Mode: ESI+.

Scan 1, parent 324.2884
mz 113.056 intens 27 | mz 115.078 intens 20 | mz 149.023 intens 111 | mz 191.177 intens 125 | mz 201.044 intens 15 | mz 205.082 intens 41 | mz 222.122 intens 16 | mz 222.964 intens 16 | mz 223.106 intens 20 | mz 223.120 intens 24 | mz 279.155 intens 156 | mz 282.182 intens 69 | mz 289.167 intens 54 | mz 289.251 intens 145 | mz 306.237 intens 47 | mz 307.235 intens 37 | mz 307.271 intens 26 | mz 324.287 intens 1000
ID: Ion formula probably C20H38NO2+. This scan alone may not settle the call. RT 2.2 min.

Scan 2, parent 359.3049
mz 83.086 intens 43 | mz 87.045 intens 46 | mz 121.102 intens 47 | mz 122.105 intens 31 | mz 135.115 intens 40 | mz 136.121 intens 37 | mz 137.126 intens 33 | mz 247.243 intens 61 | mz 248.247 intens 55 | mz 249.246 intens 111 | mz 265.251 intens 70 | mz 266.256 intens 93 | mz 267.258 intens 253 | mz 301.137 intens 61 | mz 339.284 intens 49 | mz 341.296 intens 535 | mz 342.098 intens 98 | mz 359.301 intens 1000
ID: Low-mass fragments fit 121.102 C9H13+, 87.045 C4H7O2+, 83.086 C6H11+. RT 2.8 min.

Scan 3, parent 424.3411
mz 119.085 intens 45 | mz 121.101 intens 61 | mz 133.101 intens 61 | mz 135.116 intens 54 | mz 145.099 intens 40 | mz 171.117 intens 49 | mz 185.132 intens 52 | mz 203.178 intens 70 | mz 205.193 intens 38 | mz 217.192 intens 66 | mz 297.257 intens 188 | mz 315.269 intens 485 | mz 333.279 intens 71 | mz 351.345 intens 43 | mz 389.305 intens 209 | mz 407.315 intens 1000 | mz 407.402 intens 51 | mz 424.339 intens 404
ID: C25H46NO4+; most likely C25H42O4 as [M+NH4]+. No structure assigned. (p = 0.97). RT 2.8 min.
Annotated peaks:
  424.339 = C25H46NO4+ precursor
  407.315 = C25H43O4+ (loss of NH3)
  389.305 = C25H41O3+ (loss of H2O + NH3)
  333.279 = C22H37O2+ (loss of C3H9NO2)
  315.269 = C22H35O+
  297.257 = C22H33+
  203.178 = C15H23+
  185.132 = C14H17+
  171.117 = C13H15+
  135.116 = C10H15+
  133.101 = C10H13+
  121.101 = C9H13+
  119.085 = C9H11+

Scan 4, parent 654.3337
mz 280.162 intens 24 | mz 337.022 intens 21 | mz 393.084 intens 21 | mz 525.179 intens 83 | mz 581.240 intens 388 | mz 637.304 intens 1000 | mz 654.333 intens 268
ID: [M+NH4]+ of C33H50O8P2; best candidate, uncertain: CC(C)(C)c1ccc(OP2(=O)OCC3(CO2)COP(=O)(Oc2ccc(C(C)(C)C)cc2C(C)(C)C)OC3)c(C(C)(C)C)c1. (p = 0.63). RT 2.7 min.
Annotated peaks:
  654.333 = C33H54NO8P2+ precursor
  637.304 = C33H51O8P2+ (loss of NH3)
  581.240 = C29H43O8P2+ (loss of C4H11N)
  525.179 = C25H35O8P2+
Chance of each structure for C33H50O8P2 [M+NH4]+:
  CC(C)(C)c1ccc(OP2(=O)OCC3(CO2)COP(=O)(Oc2ccc(C(C)(C)C)cc2C(C)(C)C)OC3)c(C(C)(C)C)c1, p=63%
  none of these, p=37%

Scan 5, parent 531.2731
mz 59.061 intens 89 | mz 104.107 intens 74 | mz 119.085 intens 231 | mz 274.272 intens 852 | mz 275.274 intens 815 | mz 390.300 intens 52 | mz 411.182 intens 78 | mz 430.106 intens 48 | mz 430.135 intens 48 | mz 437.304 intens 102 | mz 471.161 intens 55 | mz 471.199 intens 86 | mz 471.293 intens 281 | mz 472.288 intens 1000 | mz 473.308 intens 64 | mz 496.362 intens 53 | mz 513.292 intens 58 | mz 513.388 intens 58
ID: Low-mass fragments fit 119.085 C9H11+, 104.107 C5H14NO+, 59.061 C2H7N2+. Candidate ion formulas, none certain: C25H43N2O8S+ (score 0.11, explains 70%). RT 2.2 min.

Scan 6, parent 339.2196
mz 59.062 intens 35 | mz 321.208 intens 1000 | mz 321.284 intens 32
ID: Neutral losses: H2O to 321.208. Candidate ion formulas, none certain: C20H27N4O+ (score 0.10, explains 55%). RT 2.4 min.

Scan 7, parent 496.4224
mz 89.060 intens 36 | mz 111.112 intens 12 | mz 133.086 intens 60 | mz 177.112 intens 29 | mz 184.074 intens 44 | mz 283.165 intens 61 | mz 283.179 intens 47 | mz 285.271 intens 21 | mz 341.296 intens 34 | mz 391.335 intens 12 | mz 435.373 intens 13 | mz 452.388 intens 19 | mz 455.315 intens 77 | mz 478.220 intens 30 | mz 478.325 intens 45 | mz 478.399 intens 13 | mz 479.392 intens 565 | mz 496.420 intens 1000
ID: C26H58NO7+; most likely C26H54O7 as [M+NH4]+. No structure assigned. This scan alone may not settle the call. (p = 0.88). RT 2.5 min.
Annotated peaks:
  496.420 = C26H58NO7+ precursor
  479.392 = C26H55O7+ (loss of NH3)
Chance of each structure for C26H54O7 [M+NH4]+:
  3,6,9,12,15,18-Hexaoxadotriacontan-1-ol, CCCCCCCCCCCCCCOCCOCCOCCOCCOCCOCCO, p=30%
  CCCCCCCCCCCCC(C)OCCOCCOCCOCCOCCOCCO (in silico), p=5%
  none of these, p=65%

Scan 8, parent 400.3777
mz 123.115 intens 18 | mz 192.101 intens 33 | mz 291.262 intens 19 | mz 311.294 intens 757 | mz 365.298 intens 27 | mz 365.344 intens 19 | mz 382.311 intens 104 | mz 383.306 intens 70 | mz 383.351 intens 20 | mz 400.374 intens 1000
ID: Candidate ion formulas, none certain: C24H50NO3+ (score 0.53, explains 40%). RT 2.5 min.

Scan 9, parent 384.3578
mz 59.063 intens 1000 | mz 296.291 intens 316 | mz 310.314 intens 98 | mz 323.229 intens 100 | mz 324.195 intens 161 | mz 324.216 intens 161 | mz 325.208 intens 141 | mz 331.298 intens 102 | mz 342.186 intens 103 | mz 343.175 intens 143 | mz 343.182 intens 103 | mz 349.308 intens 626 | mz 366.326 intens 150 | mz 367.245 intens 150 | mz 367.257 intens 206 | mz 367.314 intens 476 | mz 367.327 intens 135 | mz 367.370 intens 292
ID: Ion formula probably C22H46N3O2+. This scan alone may not settle the call. RT 2.5 min.

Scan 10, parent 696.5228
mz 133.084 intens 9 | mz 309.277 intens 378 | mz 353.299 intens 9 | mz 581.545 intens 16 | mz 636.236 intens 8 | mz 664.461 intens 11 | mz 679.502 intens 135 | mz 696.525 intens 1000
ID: Tentatively CCCCCCCCC=CCCCCCCCC(=O)OCCOCCOCCOCCOCCOCCOCCOCCOCCO or a related isomer (C36H70O11, [M+NH4]+). (p = 0.59). RT 2.8 min.
Annotated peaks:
  696.525 = C36H74NO11+ precursor
  679.502 = C36H71O11+ (loss of NH3)
  309.277 = C20H37O2+
Chance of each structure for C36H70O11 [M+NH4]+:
  CCCCCCCCC=CCCCCCCCC(=O)OCCOCCOCCOCCOCCOCCOCCOCCOCCO, p=59%
  none of these, p=41%

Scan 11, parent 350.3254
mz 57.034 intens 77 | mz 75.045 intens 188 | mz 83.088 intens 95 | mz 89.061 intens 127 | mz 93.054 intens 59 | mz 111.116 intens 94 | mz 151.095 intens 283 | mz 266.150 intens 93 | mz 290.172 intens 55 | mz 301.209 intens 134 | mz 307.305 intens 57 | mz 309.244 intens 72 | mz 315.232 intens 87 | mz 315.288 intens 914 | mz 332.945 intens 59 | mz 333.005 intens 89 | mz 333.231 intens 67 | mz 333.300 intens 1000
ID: C19H44NO4+; most likely C19H40O4 as [M+NH4]+. No structure assigned. Class: Organooxygen compounds. This scan alone may not settle the call. (p = 0.85). RT 2.2 min.
Annotated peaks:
  333.300 = C19H41O4+ (loss of NH3)
  315.288 = C19H39O3+ (loss of H2O + NH3)
  111.116 = C8H15+
  93.054 = C3H9O3+
  75.045 = C3H7O2+
  57.034 = C3H5O+
Chance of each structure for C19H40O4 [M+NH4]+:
  2-[2-(2-tridecoxyethoxy)ethoxy]ethanol, CCCCCCCCCCCCCOCCOCCOCCO, p=41%
  none of these, p=59%

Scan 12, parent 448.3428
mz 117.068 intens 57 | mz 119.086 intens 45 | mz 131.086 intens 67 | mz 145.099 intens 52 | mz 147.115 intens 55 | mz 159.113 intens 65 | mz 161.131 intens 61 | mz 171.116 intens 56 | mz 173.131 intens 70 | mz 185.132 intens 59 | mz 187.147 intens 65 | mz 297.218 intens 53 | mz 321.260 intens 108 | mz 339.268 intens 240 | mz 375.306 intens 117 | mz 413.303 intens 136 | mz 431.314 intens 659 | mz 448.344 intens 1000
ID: Likely the lipid MG 24:6 (C27H42O4, [M+NH4]+). (p = 0.71). RT 2.7 min.
Annotated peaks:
  448.344 = C27H46NO4+ precursor
  431.314 = C27H43O4+ (loss of NH3)
  413.303 = C27H41O3+ (loss of H2O + NH3)
  339.268 = C24H35O+
  187.147 = C14H19+
  185.132 = C14H17+
  173.131 = C13H17+
  171.116 = C13H15+
  161.131 = C12H17+
  119.086 = C9H11+

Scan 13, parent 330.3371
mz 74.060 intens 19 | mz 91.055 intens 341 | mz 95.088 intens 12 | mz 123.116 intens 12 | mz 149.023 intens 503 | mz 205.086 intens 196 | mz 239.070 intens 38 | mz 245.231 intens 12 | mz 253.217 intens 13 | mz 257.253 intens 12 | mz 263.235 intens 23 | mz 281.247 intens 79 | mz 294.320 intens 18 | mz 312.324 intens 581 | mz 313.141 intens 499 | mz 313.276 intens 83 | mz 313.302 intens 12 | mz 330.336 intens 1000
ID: Ion formula probably C20H44NO2+. RT 2.3 min.

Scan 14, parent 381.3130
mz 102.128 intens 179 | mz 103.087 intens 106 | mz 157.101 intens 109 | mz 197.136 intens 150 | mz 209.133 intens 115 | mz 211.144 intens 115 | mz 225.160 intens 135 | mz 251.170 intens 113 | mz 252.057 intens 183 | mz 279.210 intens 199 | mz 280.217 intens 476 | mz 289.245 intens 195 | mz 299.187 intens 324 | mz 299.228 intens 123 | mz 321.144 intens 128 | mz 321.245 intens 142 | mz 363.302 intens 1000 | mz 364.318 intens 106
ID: Neutral losses: H2O to 363.302. Low-mass fragments fit 157.101 C12H13+, 103.087 C4H11N2O+, 102.128 C6H16N+. RT 2.2 min.

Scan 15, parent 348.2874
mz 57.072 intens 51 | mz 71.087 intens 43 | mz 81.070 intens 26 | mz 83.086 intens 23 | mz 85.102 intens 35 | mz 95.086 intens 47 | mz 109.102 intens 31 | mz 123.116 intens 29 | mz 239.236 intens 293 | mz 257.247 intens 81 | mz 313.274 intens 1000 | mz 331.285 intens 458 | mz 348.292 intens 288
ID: A weak lead: NAE 18:1, C20H39NO2, [M+Na]+. This ion alone may not settle the call. (p = 0.52). RT 2.5 min.
Annotated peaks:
  257.247 = C16H33O2+ (loss of C4H6NNa)
  239.236 = C16H31O+
  95.086 = C7H11+

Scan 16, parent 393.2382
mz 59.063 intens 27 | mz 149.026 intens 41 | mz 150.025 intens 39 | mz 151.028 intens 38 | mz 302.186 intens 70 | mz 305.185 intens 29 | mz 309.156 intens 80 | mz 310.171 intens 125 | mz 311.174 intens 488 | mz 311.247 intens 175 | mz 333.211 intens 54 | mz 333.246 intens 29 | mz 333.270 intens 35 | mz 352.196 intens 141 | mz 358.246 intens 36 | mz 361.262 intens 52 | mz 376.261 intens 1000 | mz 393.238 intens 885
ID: Ion formula probably C21H38KO4+. This ion alone may not settle the call. RT 2.2 min.

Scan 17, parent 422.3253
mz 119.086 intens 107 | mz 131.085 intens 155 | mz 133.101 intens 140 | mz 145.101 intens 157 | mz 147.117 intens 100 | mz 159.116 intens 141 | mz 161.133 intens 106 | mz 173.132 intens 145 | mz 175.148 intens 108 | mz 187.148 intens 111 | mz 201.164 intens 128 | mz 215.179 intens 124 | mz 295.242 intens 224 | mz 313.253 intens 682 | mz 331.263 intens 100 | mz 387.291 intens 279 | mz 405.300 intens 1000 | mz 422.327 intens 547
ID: C25H44NO4+; most likely C25H40O4 as [M+NH4]+. No structure assigned. (p = 0.99). RT 2.3 min.
Annotated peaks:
  422.327 = C25H44NO4+ precursor
  405.300 = C25H41O4+ (loss of NH3)
  387.291 = C25H39O3+ (loss of H2O + NH3)
  331.263 = C22H35O2+ (loss of C3H9NO2)
  313.253 = C22H33O+
  295.242 = C22H31+
  215.179 = C16H23+
  201.164 = C15H21+
  187.148 = C14H19+
  175.148 = C13H19+
  173.132 = C13H17+
  161.133 = C12H17+
  159.116 = C12H15+
  147.117 = C11H15+
  145.101 = C11H13+
  133.101 = C10H13+
  131.085 = C10H11+
  119.086 = C9H11+

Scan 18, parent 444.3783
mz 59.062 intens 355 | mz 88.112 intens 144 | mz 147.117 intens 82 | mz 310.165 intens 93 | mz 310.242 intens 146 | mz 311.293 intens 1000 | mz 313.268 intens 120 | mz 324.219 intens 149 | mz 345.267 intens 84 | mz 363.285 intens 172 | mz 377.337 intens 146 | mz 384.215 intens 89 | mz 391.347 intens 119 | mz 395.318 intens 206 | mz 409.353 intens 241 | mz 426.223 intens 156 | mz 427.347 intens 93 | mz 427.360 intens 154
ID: Low-mass fragments fit 147.117 C11H15+, 88.112 C5H14N+. RT 2.7 min.

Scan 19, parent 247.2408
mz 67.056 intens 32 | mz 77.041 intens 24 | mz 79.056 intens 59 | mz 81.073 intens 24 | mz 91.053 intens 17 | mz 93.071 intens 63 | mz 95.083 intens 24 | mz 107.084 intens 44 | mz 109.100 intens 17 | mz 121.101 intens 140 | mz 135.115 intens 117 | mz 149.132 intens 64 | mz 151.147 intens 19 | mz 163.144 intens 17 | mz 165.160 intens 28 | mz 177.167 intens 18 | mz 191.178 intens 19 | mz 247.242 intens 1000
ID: Composition C18H31+; not identified further. Possibly formed in the source. RT 2.7 min.

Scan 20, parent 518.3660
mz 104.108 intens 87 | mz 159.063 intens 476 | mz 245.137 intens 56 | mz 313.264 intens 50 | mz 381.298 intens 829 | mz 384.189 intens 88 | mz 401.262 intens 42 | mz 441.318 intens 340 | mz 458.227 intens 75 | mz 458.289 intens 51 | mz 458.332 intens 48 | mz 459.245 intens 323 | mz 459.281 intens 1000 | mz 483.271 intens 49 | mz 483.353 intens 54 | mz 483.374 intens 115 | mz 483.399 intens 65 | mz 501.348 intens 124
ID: Composition C27H52NO8+; not identified further. This scan alone may not settle the call. RT 2.2 min.

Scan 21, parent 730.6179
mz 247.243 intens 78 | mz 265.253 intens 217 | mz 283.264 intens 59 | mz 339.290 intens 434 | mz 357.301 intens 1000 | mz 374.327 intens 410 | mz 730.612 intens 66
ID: Likely the lipid MG 18:1 (C21H40O4, [2M+NH4]+). This ion alone may not settle the call. (p = 0.75). RT 2.8 min.
Annotated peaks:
  730.612 = C42H84NO8+ precursor
  374.327 = C21H44NO4+
  357.301 = C21H41O4+
  339.290 = C21H39O3+
  283.264 = C18H35O2+
  265.253 = C18H33O+
  247.243 = C18H31+

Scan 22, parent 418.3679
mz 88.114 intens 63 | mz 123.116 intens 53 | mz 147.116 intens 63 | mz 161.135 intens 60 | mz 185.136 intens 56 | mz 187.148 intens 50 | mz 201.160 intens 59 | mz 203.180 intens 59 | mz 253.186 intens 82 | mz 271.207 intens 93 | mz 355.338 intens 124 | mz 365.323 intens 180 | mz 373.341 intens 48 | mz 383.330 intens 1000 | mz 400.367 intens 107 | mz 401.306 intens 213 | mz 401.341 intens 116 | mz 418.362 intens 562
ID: Neutral losses: NH3 to 401.341, H2O + NH3 to 383.330. Candidate ion formulas, none certain: C27H48NO2+ (score 0.61, explains 36%). Assuming C27H48NO2+: fragment formulas: 401.341 C27H45O2+, 383.330 C27H43O+, 203.180 C15H23+, 187.148 C14H19+, 147.116 C11H15+, 123.116 C9H15+. RT 2.6 min.

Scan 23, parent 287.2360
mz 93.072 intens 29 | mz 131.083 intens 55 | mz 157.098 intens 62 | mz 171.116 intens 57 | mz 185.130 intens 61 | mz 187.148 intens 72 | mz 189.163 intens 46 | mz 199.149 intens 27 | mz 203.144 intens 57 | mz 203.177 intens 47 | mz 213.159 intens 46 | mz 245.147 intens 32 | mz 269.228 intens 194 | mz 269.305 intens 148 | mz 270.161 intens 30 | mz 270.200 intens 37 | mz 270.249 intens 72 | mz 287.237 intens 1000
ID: Composition C20H31O+; not identified further. This scan alone may not settle the call. RT 2.2 min.

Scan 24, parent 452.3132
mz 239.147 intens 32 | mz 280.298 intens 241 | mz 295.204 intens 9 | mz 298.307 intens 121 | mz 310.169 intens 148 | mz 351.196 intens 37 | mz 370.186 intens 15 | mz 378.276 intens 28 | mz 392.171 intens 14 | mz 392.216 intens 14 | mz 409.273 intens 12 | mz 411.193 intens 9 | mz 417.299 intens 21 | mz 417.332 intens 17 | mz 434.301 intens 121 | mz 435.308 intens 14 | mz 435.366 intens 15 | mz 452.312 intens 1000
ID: C22H47NO6P+; most likely C22H46NO6P as [M+H]+. No structure assigned. Class: Glycerophospholipids. (p = 0.84). RT 2.3 min.
Annotated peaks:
  452.312 = C22H47NO6P+ precursor
  434.301 = C22H45NO5P+ (loss of H2O)
  409.273 = C20H42O6P+ (loss of C2H5N)
  378.276 = C19H41NO4P+ (loss of C3H6O2)
  280.298 = C19H38N+

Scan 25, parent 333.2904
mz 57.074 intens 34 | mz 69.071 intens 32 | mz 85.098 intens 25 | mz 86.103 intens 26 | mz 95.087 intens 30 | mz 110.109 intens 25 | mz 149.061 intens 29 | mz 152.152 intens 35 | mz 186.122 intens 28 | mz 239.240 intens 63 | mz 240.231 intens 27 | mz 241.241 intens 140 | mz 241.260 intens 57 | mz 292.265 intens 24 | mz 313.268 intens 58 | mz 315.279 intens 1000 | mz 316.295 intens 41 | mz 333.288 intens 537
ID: Neutral losses: H2O to 315.279. Candidate ion formulas, none certain: C21H37N2O+ (score 0.93, explains 44%). Top candidate: [M+H]+ of C21H36N2O. RT 2.6 min.

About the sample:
Sample origin: Mus musculus
Run details: material: macrophages; method: QTOF positive mode; genotype: wild type; treatment: palmitate + oleate
Title: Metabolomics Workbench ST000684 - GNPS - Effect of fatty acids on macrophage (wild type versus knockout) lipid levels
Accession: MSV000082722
